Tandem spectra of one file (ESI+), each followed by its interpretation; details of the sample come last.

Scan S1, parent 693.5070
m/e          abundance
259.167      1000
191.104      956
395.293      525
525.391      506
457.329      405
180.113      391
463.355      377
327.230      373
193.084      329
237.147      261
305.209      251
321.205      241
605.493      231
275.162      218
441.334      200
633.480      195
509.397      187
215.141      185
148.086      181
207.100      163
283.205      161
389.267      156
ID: Tentative formulas, best first: C42H70NaO6+ 0.18. RT 712 s.

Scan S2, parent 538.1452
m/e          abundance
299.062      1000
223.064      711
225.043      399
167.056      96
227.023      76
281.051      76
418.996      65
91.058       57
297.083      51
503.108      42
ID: Reads as siloxane background ion. RT 713 s.

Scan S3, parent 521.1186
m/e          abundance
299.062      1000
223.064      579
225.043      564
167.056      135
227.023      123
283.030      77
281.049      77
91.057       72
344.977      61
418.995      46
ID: Reads as siloxane background ion. RT 713 s.

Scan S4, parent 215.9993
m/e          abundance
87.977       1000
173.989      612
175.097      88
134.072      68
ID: Precursor loses C2H2O to 173.989. RT 721 s.

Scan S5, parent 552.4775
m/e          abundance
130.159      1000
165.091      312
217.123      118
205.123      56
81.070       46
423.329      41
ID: Tentative composition C37H62NO2+. RT 722 s.
Peak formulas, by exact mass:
- 81.070 = C6H9+
- 130.159 = C8H20N+
- 165.091 = C10H13O2+
- 205.123 = C13H17O2+
- 217.123 = C14H17O2+

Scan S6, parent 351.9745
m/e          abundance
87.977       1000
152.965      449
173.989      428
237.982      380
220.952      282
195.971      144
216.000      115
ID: Reads as inorganic or metal-containing ion. RT 723 s.

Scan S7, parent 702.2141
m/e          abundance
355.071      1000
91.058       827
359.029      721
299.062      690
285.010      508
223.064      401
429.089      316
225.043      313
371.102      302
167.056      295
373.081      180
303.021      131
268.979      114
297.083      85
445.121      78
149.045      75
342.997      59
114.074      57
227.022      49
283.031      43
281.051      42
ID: Reads as siloxane background ion. RT 723 s.

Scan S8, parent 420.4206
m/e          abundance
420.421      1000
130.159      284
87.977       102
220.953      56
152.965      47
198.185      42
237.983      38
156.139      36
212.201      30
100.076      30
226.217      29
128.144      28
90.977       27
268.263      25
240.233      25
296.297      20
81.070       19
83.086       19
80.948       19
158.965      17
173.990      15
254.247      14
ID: Tentatively N-decyloctadeca-9,12-dienamide, CCCCCC=CCC=CCCCCCCCC(=O)NCCCCCCCCCC or a related isomer (C28H53NO, [M+H]+). RT 729 s.
Peak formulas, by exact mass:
- 81.070 = C6H9+
- 83.086 = C6H11+
- 100.076 = C5H10NO+
- 128.144 = C8H18N+
- 130.159 = C8H20N+
- 156.139 = C9H18NO+
- 198.185 = C12H24NO+
- 212.201 = C13H26NO+
- 226.217 = C14H28NO+
- 240.233 = C15H30NO+
- 268.263 = C17H34NO+
- 420.421 = precursor
Chance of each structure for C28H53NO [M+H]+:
- N-decyloctadeca-9,12-dienamide, CCCCCC=CCC=CCCCCCCCC(=O)NCCCCCCCCCC 68%
- none of these 32%

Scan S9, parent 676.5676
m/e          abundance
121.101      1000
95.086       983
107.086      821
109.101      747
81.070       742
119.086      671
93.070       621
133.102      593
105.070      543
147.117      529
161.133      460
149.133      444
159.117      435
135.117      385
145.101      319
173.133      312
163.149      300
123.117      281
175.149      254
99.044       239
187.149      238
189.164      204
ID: Tentative formulas, best first: C45H74NO3+ 0.75. If right, neutral C45H70O3, [M+NH4]+. Assuming C45H74NO3+: fragments: 189.164 C14H21+, 187.149 C14H19+, 175.149 C13H19+, 173.133 C13H17+, 163.149 C12H19+, 161.133 C12H17+, 159.117 C12H15+, 149.133 C11H17+, 147.117 C11H15+, 145.101 C11H13+, 135.117 C10H15+, 133.102 C10H13+, 123.117 C9H15+, 121.101 C9H13+, 119.086 C9H11+, 109.101 C8H13+, 107.086 C8H11+, 105.070 C8H9+, 99.044 C5H7O2+, 95.086 C7H11+, 93.070 C7H9+, 81.070 C6H9+. RT 730 s.

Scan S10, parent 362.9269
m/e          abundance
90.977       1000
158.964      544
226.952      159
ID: Probably not a sample metabolite as such: salt cluster ion, C5H5O10Na6+. RT 732 s.

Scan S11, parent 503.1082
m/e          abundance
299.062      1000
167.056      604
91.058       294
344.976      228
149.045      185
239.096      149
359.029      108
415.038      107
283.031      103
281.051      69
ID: Reads as siloxane background ion. RT 734 s.

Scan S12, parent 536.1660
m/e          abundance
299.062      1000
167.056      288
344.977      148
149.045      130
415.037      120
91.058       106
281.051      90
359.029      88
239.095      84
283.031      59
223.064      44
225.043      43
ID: Reads as siloxane background ion. RT 735 s.

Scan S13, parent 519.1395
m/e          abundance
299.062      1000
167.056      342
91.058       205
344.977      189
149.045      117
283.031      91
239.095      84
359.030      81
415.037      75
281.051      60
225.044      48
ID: Reads as siloxane background ion. RT 735 s.

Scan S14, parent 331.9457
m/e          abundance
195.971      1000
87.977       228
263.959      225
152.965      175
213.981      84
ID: Reads as inorganic or metal-containing ion. RT 735 s.

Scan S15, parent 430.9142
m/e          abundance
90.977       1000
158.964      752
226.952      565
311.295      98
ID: Probably not a sample metabolite as such: salt cluster ion, C6H6O12Na7+. RT 738 s.

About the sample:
Mass spectrometer: Q Exactive
This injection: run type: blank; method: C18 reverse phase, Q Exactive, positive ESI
Study: Lab ETNP 2017 and 2018
